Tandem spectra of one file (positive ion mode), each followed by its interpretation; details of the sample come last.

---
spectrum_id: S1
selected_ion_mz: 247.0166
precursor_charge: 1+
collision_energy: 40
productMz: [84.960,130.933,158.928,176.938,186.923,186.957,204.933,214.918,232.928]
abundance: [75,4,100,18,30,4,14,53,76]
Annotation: Reads as inorganic or metal-containing ion. The spectrum may be mixed. RT = 712 s

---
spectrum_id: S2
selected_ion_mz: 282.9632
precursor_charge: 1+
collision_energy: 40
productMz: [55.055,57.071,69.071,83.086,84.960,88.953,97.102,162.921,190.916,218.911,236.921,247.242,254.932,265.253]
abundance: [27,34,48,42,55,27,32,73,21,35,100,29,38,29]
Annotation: Losses from the precursor: C2H4 to 254.932, C2H6O to 236.921. By mass alone: 69.071 C5H9+, 57.071 C4H9+, 55.055 C4H7+. The spectrum may be mixed. RT = 712 s

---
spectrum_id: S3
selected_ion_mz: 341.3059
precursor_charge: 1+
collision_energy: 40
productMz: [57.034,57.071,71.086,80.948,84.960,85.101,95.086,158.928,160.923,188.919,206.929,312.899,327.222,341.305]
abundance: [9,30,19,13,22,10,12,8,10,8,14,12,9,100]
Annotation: Tentatively the lipid MG 18:0 (C21H42O4, [M+H-H2O]+). RT = 712 s

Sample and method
Sample origin: Triticum aestivum
MS platform: Thermo Q Exactive HF-X Orbitrap
Extract: 80% methanol
Material: grain
Strain: Zhengmai 7698
Method: positive polarity, C18
This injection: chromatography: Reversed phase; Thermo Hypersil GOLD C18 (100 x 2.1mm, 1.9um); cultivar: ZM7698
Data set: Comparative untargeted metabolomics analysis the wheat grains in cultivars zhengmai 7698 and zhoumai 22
